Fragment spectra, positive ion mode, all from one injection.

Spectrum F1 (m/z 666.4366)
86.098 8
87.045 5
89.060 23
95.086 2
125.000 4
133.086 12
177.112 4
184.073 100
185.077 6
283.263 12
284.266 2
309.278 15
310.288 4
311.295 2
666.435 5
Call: Tentatively the lipid PC 25:1;O2 (C33H64NO10P, [M+H]+). RT 326 s.
Peak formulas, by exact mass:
87.045 C4H7O2+
89.060 C4H9O2+
133.086 C6H13O3+
184.073 C5H15NO4P+
666.435 C33H65NO10P+ (precursor)

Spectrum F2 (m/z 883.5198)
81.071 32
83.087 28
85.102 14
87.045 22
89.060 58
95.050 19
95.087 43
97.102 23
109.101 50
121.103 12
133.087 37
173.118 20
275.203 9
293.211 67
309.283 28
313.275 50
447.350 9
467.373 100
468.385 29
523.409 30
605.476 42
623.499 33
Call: Low-mass fragments fit 173.118 C9H17O3+, 109.101 C8H13+, 89.060 C4H9O2+. RT 304 s.

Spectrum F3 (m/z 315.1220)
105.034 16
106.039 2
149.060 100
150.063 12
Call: Likely Diethylene glycol dibenzoate, O=C(OCCOCCOC(=O)c1ccccc1)c1ccccc1 or a close isomer (C18H18O5, [M+H]+). RT 117 s.
Ranked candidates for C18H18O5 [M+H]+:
Diethylene glycol dibenzoate, O=C(OCCOCCOC(=O)c1ccccc1)c1ccccc1, p=42%
none of these, p=58%
Peak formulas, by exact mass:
105.034 C7H5O+
149.060 C9H9O2+

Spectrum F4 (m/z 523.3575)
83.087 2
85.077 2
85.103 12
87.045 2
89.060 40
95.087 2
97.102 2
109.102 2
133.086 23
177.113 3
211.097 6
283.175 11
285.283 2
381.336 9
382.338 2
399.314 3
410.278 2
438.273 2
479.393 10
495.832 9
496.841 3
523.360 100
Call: Best ion formula, uncertain: C28H52NaO7+. RT 352 s.
Peak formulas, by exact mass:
83.087 C6H11+
87.045 C4H7O2+
95.087 C7H11+
97.102 C7H13+
109.102 C8H13+
211.097 C11H15O4+
283.175 C12H27O7+
381.336 C22H46NaO3+
523.360 C28H52NaO7+ (precursor)

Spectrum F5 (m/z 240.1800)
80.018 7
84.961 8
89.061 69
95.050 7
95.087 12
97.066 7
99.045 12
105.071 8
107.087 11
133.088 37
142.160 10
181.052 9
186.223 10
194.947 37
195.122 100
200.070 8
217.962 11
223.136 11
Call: Likely formula C10H22O5 ([M+NH4]+, ion C10H26NO5+). RT 225 s.

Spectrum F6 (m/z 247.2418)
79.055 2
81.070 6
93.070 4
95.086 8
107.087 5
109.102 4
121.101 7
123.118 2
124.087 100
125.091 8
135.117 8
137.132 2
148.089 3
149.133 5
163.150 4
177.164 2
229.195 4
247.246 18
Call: The ion is C18H31+. This scan alone may not settle the call. Some main peaks are unassigned, so the spectrum may be mixed. RT 330 s.

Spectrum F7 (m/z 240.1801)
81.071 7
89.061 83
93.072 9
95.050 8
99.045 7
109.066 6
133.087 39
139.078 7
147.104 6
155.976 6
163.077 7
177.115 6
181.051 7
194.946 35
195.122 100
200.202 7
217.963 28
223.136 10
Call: Likely formula C10H22O5 ([M+NH4]+, ion C10H26NO5+). RT 183 s.

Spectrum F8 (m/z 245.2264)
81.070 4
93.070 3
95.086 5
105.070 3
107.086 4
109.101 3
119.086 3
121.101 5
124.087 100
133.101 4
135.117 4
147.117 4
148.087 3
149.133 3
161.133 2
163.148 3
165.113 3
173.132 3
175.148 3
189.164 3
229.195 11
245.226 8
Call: The ion is C18H29+. Some main peaks are unassigned, so the spectrum may be mixed. RT 334 s.

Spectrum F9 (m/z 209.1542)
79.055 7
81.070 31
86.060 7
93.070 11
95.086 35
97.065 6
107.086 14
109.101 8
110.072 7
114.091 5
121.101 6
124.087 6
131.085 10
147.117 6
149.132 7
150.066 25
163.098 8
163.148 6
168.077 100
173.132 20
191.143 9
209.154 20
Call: The ion is C13H21O2+. RT 350 s.

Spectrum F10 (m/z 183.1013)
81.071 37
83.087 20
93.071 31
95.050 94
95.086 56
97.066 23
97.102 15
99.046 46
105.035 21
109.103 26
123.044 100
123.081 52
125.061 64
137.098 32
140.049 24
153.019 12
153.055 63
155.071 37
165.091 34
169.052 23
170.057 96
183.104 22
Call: Best ion formula, uncertain: C10H15O3+. The call may need more than this one scan. RT 29 s.
Peak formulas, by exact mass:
83.087 C6H11+
95.050 C6H7O+
95.086 C7H11+
97.102 C7H13+
105.035 C7H5O+
123.044 C7H7O2+
123.081 C8H11O+
153.055 C8H9O3+
155.071 C8H11O3+
165.091 C10H13O2+
183.104 C10H15O3+ (precursor)

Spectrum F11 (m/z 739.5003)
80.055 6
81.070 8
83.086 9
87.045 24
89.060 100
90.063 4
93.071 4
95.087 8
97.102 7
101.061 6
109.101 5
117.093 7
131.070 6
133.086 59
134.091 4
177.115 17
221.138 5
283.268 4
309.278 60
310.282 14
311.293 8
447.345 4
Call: Low-mass fragments fit 109.101 C8H13+, 97.102 C7H13+, 89.060 C4H9O2+, 87.045 C4H7O2+, 83.086 C6H11+, 81.070 C6H9+. RT 340 s.

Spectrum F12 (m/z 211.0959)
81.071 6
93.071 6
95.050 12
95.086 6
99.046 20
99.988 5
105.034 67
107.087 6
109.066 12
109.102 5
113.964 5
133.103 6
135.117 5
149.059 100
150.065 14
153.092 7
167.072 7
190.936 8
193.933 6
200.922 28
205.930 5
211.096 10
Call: Tentatively 2-(2-Hydroxyethoxy)ethyl benzoate, O=C(OCCOCCO)c1ccccc1 or a related isomer (C11H14O4, [M+H]+). Class: Benzene and substituted derivatives. RT 48 s.
Ranked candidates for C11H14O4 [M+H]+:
2-(2-Hydroxyethoxy)ethyl benzoate, O=C(OCCOCCO)c1ccccc1, p=49%
none of these, p=51%
Peak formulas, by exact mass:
81.071 C6H9+
93.071 C7H9+
95.050 C6H7O+
95.086 C7H11+
105.034 C7H5O+
107.087 C8H11+
109.066 C7H9O+
109.102 C8H13+
149.059 C9H9O2+
153.092 C9H13O2+
167.072 C9H11O3+
211.096 C11H15O4+ (precursor)

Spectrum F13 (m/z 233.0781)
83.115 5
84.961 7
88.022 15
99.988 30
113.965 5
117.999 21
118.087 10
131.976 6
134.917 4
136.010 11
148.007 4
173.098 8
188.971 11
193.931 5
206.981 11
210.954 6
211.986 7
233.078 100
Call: Reads as inorganic or metal-containing ion. This scan alone may not settle the call. RT 133 s.

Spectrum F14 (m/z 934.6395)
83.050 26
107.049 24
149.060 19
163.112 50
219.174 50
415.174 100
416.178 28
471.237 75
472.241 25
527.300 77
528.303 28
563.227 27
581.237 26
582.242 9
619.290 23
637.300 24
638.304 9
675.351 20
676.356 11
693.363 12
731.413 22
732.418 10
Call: Best ion formula, uncertain: C56H88NO10+. RT 365 s.

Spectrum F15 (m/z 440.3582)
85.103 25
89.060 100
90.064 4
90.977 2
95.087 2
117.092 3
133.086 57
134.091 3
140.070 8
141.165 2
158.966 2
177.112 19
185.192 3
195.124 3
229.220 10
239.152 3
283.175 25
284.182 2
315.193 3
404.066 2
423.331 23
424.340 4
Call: Likely formula C22H46O7 ([M+NH4]+, ion C22H50NO7+). Class: Organooxygen compounds. This scan alone may not settle the call. RT 314 s.
Ranked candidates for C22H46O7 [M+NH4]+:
CCCCCCCCCCOCCOCCOCCOCCOCCOCCO, p=39%
none of these, p=61%
Peak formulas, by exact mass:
89.060 C4H9O2+
133.086 C6H13O3+
177.112 C8H17O4+
283.175 C12H27O7+

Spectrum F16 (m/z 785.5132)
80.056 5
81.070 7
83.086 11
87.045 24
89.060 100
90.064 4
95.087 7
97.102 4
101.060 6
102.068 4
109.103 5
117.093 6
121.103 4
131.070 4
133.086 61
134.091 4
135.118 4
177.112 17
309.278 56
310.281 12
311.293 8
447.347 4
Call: Low-mass fragments fit 101.060 C5H9O2+, 89.060 C4H9O2+, 87.045 C4H7O2+, 83.086 C6H11+, 81.070 C6H9+. RT 331 s.

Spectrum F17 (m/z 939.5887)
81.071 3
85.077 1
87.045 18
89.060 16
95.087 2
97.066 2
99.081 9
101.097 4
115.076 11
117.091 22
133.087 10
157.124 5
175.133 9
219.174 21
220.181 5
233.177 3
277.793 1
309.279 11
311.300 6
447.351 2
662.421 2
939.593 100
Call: Low-mass fragments fit 117.091 C6H13O2+, 115.076 C6H11O2+, 99.081 C6H11O+, 97.066 C6H9O+, 89.060 C4H9O2+, 87.045 C4H7O2+, 81.071 C6H9+. RT 366 s.

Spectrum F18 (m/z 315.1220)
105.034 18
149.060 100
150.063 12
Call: Likely Diethylene glycol dibenzoate, O=C(OCCOCCOC(=O)c1ccccc1)c1ccccc1 or a close isomer (C18H18O5, [M+H]+). RT 158 s.
Ranked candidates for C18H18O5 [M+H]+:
Diethylene glycol dibenzoate, O=C(OCCOCCOC(=O)c1ccccc1)c1ccccc1, p=42%
none of these, p=58%
Peak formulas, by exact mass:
105.034 C7H5O+
149.060 C9H9O2+

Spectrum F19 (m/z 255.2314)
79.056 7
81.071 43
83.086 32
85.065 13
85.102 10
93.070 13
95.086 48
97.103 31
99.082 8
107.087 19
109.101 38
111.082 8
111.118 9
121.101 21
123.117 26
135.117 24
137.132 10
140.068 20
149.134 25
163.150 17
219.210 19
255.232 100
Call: The ion is C16H31O2+. RT 325 s.

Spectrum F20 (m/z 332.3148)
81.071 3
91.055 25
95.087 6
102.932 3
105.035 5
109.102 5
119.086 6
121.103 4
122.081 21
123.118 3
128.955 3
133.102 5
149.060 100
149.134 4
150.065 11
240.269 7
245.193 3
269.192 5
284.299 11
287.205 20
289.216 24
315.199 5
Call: Low-mass fragments fit 122.081 C4H12NO3+, 119.086 C9H11+, 91.055 C7H7+. RT 307 s.

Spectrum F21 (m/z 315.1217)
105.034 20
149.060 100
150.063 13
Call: Likely Diethylene glycol dibenzoate, O=C(OCCOCCOC(=O)c1ccccc1)c1ccccc1 or a close isomer (C18H18O5, [M+H]+). RT 10 s.
Ranked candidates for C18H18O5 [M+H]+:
Diethylene glycol dibenzoate, O=C(OCCOCCOC(=O)c1ccccc1)c1ccccc1, p=42%
none of these, p=58%
Peak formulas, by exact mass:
105.034 C7H5O+
149.060 C9H9O2+

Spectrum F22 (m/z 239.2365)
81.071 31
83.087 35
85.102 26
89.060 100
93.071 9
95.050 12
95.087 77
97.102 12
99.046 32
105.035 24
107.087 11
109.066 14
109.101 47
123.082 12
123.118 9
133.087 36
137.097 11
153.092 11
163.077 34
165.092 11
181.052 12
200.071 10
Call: The ion is C16H31O+. This scan alone may not settle the call. RT 12 s.

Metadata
Acquired on: Q Exactive
Run type: blank
Project: MS Group 4 Person 4.1 through 4.4
